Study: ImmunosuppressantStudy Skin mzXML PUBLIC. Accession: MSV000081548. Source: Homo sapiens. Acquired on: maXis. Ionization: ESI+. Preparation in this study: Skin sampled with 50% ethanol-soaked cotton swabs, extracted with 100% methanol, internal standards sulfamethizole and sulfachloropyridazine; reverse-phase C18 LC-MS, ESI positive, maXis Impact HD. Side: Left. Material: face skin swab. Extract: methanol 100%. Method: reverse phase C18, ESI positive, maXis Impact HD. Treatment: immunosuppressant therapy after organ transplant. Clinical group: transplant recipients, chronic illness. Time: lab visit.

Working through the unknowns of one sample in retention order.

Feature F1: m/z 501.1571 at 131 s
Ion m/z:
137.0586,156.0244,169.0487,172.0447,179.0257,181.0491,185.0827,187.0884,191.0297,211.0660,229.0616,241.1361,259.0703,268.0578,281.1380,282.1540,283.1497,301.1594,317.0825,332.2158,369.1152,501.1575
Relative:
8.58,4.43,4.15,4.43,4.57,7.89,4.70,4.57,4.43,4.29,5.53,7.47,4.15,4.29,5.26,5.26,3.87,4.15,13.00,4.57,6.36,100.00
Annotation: Best ion formula, uncertain: C20H30NaO13+. This scan alone may not settle the call.

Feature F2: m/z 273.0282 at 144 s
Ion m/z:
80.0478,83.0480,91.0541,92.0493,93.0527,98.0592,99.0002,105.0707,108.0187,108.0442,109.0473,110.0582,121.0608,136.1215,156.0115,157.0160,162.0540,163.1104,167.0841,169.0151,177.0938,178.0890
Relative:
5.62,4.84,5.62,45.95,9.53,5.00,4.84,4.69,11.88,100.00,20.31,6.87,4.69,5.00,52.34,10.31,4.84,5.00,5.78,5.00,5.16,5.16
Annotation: Candidate ion formulas, none certain: C8H9N4O5S+ 0.55. Top candidate: [M+H]+ of C8H8N4O5S. If C8H9N4O5S+: fragments: 156.0115 C6H6NO2S+, 108.0442 C6H6NO+, 108.0187 C4H2N3O+, 99.0002 C3H3N2S+, 98.0592 C5H8NO+, 92.0493 C6H6N+. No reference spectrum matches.

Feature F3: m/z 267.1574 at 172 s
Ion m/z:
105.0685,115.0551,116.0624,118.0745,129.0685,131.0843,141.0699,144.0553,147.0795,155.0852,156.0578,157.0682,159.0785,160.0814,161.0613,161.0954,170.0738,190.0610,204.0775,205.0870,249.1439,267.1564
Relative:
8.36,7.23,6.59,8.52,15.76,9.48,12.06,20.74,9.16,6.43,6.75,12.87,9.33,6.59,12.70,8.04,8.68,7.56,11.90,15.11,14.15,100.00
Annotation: Small ions: 144.0553 C8H6N3+. No formula scored well. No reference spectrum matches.

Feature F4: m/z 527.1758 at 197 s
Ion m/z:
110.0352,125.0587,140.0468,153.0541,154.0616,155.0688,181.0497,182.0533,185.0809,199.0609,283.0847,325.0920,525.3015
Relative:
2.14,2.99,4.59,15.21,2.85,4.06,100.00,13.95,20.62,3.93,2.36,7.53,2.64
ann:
-,-,-,C8H9O3+,-,-,C9H9O4+,-,C9H13O4+,-,-,C15H17O8+,-
Annotation: Tentatively COc1cc(C(=O)OCC2OC(Oc3cc(OC)c(OC)c(OC)c3)C(O)C(O)C2O)cc(OC)c1O or a related isomer (C24H30O13, [M+H]+). Likely class: Tannins. Confidence 0.53.
Possible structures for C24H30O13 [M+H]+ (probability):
- COc1cc(C(=O)OCC2OC(Oc3cc(OC)c(OC)c(OC)c3)C(O)C(O)C2O)cc(OC)c1O (12%)
- COc1cc(OC)c(OC2OC(COC(=O)c3cc(OC)c(O)c(OC)c3)C(O)C(O)C2O)c(OC)c1 (in silico) (4%)
- other (84%)

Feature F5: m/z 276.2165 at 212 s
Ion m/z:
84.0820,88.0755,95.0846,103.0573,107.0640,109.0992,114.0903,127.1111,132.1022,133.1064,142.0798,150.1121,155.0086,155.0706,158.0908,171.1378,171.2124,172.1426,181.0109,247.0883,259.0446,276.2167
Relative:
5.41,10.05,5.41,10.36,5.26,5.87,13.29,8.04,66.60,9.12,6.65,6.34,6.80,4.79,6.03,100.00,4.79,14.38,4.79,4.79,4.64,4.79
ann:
-,C4H10NO+,C7H11+,-,-,-,-,C8H15O+,C6H14NO2+,-,-,C6H16NO3+,-,-,-,C10H19O2+,-,-,-,-,-,C14H30NO4+ (precursor)
Annotation: Likely formula C14H29NO4 ([M+H]+, ion C14H30NO4+). Confidence 0.77.
Possible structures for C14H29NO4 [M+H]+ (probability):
- 2-[2-(2-aminoethoxy)ethoxy]ethyl octanoate, CCCCCCCC(=O)OCCOCCOCCN (22%)
- N-[2-(2-hydroxyethoxy)ethyl]-N-(2-hydroxyethyl)octanamide, CCCCCCCC(=O)N(CCO)CCOCCO (5%)
- other (73%)

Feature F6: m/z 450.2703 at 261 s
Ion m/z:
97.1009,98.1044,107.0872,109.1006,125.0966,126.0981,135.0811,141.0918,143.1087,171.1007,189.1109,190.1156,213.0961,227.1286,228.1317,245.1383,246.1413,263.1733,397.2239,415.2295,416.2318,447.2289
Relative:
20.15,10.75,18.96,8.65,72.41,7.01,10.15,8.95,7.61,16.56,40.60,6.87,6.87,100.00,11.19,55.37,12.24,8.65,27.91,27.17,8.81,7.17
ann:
C7H13+,-,-,C8H13+,C8H13O+,-,C9H11O+,C8H13O2+,-,C9H15O3+,-,-,C7H17O7+,C12H19O4+,-,C12H21O5+,-,-,C21H33O7+ (2 H2O + NH3 lost),-,-,-
Annotation: Best ion formula, uncertain: C21H40NO9+.

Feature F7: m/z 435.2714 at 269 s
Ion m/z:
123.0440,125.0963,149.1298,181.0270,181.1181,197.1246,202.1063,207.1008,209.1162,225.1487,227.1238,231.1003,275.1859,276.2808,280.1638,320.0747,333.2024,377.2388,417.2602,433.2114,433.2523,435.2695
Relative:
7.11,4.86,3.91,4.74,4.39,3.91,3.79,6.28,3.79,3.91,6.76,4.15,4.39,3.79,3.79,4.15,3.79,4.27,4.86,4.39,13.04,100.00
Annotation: Losses from the precursor: H2O to 417.2602. No formula scored well. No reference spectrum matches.

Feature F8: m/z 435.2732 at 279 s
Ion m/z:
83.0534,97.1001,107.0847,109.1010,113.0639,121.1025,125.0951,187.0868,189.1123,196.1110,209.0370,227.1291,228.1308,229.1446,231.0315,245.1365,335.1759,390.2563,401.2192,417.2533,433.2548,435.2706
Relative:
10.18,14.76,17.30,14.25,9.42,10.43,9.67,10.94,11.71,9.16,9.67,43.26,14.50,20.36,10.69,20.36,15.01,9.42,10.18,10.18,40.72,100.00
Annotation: Small ions: 109.1010 C8H13+. No formula scored well. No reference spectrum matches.

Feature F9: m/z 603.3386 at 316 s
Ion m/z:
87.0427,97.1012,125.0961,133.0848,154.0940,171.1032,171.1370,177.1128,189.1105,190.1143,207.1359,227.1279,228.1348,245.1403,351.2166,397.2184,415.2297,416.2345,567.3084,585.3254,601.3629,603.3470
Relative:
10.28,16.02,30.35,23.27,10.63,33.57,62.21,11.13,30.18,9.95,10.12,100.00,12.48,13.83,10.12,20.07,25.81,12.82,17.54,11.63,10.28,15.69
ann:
-,C7H13+,C8H13O+,-,-,-,C10H19O2+,C8H17O4+,-,-,-,C12H19O4+,-,-,C20H31O5+,-,-,-,-,C30H49O11+ (H2O lost),-,-
Annotation: Best ion formula, uncertain: C30H51O12+. This scan alone may not settle the call. Confidence 0.74.

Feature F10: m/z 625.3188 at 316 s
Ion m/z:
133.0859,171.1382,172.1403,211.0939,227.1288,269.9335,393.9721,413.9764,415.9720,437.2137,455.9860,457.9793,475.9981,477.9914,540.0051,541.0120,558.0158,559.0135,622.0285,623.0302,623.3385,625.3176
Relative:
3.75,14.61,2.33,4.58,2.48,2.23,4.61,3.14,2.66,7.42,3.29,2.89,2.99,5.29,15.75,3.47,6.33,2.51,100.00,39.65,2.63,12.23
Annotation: Best ion formula, uncertain: C30H50NaO12+. This scan alone may not settle the call. Some main peaks are unassigned, so the spectrum may be mixed.

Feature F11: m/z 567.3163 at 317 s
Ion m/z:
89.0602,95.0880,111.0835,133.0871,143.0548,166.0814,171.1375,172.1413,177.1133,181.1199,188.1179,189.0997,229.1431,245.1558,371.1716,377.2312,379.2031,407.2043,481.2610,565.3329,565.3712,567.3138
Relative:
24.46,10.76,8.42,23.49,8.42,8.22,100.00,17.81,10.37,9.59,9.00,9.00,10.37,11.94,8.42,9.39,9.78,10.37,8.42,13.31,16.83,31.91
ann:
C4H9O2+,-,-,-,-,-,C10H19O2+,-,C8H17O4+,C9H18NaO2+,-,-,C12H21O4+,C13H25O2S+,C15H31O8S+,-,-,-,-,-,-,C25H52NaO10S+ (precursor)
Annotation: Best ion formula, uncertain: C25H52NaO10S+. This spectrum alone may not be enough to confirm it. Confidence 0.65.
Possible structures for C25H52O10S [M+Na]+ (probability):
- CCCCCCCCCCCCCOCCOCCOCCOCCOCCOCCOS(=O)(=O)O (34%)
- other (66%)

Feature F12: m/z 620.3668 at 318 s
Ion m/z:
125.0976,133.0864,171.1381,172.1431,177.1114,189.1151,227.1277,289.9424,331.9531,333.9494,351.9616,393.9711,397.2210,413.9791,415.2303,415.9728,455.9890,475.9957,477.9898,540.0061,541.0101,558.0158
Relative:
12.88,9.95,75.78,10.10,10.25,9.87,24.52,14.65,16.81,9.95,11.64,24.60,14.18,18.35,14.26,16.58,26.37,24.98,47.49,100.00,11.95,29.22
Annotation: Ion formula C30H54NO12+; adduct and structure open. Some main peaks are unassigned, so the spectrum may be mixed.

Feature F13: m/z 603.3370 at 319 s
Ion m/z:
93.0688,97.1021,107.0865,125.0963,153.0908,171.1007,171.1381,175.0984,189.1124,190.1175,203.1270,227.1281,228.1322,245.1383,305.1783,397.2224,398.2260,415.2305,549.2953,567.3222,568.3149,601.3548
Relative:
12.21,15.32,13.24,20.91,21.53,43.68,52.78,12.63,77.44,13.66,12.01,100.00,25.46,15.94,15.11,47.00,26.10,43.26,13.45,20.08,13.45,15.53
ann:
-,C7H13+,C8H11+,C8H13O+,C9H13O2+,C9H15O3+,C10H19O2+,-,C9H17O4+,-,C10H19O4+,C12H19O4+,-,C12H21O5+,-,C21H33O7+,-,C21H35O8+,-,-,-,-
Annotation: Best ion formula, uncertain: C30H51O12+. Confidence 0.79.

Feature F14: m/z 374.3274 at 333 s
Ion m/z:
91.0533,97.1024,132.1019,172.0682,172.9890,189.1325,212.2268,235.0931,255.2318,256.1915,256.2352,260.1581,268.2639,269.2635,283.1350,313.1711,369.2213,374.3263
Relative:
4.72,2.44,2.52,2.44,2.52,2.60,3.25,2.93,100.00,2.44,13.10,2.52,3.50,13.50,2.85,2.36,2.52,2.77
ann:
C7H7+,-,-,-,-,-,-,-,C16H31O2+,-,-,-,-,-,-,-,-,C21H44NO4+ (precursor)
Annotation: Best ion formula, uncertain: C21H44NO4+. This scan alone may not settle the call. Confidence 0.79.

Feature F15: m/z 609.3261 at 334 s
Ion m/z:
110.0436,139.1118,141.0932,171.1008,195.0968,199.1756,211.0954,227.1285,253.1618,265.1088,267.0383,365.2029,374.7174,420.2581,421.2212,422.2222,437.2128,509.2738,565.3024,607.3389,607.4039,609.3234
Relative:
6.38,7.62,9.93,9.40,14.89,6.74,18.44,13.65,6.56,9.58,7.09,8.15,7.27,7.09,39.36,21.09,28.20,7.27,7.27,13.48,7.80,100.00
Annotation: Best ion formula, uncertain: C30H50NaO11+. This ion alone may not settle the call.

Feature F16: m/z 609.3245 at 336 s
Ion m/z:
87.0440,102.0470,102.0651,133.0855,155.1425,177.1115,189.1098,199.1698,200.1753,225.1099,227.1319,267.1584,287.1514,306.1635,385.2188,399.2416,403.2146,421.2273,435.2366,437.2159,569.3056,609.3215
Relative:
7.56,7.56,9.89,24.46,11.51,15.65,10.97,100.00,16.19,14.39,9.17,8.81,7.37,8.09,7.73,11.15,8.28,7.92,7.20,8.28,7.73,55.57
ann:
C4H7O2+,-,-,-,C10H19O+,C8H17O4+,-,C12H23O2+,-,C10H18NaO4+,-,-,-,-,C18H34NaO7+,-,-,-,-,-,-,C30H50NaO11+ (precursor)
Annotation: Best ion formula, uncertain: C30H50NaO11+. This ion alone may not settle the call. Confidence 0.67.

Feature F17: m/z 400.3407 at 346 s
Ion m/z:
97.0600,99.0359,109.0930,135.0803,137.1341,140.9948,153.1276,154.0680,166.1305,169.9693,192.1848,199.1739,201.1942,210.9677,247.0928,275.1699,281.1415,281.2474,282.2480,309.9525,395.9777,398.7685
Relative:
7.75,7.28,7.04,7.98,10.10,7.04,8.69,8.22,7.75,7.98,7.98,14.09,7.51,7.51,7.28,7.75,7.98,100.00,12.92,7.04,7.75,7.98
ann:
-,-,-,C9H11O+,-,-,C10H17O+,-,-,-,-,-,-,-,-,-,-,C18H33O2+,-,-,-,-
Annotation: Best ion formula, uncertain: C23H46NO4+. Confidence 0.74.

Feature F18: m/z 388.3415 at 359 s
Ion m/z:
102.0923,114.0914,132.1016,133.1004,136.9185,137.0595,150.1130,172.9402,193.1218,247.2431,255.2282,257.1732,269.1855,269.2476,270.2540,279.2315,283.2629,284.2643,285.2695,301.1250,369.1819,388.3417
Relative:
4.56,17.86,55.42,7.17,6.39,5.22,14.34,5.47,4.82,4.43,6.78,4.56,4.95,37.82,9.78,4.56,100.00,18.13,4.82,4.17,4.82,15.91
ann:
C5H12NO+,C6H12NO+,C6H14NO2+,-,-,C8H9O2+,C6H16NO3+,-,C12H17O2+,-,-,-,-,C17H33O2+,-,-,C18H35O2+,-,-,-,-,C22H46NO4+ (precursor)
Annotation: Tentatively 2-[bis(2-hydroxyethyl)amino]ethyl hexadecanoate, CCCCCCCCCCCCCCCC(=O)OCCN(CCO)CCO or a related isomer (C22H45NO4, [M+H]+). Confidence 0.67.
Possible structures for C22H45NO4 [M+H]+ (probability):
- 2-[bis(2-hydroxyethyl)amino]ethyl hexadecanoate, CCCCCCCCCCCCCCCC(=O)OCCN(CCO)CCO (67%)
- other (33%)

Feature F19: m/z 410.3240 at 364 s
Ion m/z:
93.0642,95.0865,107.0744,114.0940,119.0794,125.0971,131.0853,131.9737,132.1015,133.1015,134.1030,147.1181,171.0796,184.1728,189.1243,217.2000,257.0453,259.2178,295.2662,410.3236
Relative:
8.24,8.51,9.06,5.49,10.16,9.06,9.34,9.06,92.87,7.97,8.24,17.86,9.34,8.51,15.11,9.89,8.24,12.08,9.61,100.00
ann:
-,C7H11+,-,-,-,C8H13O+,C10H11+,-,C6H14NO2+,-,-,-,-,-,-,-,-,-,-,C22H45NNaO4+ (precursor)
Annotation: Likely formula C22H45NO4 ([M+Na]+, ion C22H45NNaO4+). This ion alone may not settle the call. Confidence 0.86.

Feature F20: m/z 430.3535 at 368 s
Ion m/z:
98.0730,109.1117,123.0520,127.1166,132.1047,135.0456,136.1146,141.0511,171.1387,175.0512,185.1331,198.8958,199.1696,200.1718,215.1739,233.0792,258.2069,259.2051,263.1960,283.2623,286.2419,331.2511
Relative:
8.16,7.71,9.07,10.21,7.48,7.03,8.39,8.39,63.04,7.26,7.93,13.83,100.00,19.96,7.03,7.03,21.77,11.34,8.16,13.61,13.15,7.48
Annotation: Candidate ion formulas, none certain: C24H48NO5+ 0.58. If C24H48NO5+: fragment formulas: 283.2623 C18H35O2+, 258.2069 C14H28NO3+, 199.1696 C12H23O2+, 185.1331 C14H17+, 171.1387 C10H19O2+. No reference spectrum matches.

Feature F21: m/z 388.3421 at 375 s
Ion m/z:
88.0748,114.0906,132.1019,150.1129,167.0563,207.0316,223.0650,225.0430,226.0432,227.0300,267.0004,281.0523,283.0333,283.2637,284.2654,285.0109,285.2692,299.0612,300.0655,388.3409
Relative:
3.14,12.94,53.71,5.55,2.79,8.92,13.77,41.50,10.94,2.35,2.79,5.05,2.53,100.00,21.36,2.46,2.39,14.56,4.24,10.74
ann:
-,C6H12NO+,C6H14NO2+,C6H16NO3+,-,-,-,-,-,-,-,-,-,C18H35O2+,-,-,-,-,-,C22H46NO4+ (precursor)
Annotation: Best ion formula, uncertain: C22H46NO4+. This scan alone may not settle the call. Confidence 0.76.
Possible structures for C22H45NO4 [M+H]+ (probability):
- 2-[2-(2-aminoethoxy)ethoxy]ethyl hexadecanoate, CCCCCCCCCCCCCCCC(=O)OCCOCCOCCN (7%)
- 2-[bis(2-hydroxyethyl)amino]ethyl hexadecanoate, CCCCCCCCCCCCCCCC(=O)OCCN(CCO)CCO (7%)
- other (86%)

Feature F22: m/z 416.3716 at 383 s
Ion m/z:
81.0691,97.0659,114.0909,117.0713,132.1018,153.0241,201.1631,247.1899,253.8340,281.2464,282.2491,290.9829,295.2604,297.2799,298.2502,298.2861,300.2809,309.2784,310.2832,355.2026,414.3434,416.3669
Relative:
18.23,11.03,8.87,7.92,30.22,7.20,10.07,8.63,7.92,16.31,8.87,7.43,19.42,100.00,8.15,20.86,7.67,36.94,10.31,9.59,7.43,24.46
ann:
C6H9+,C6H9O+,C6H12NO+,-,C6H14NO2+,-,C15H21+,C13H27O4+,-,-,-,-,-,C19H37O2+,-,-,-,-,-,-,-,-
Annotation: Best ion formula, uncertain: C24H50NO4+. This scan alone may not settle the call. Confidence 0.73.
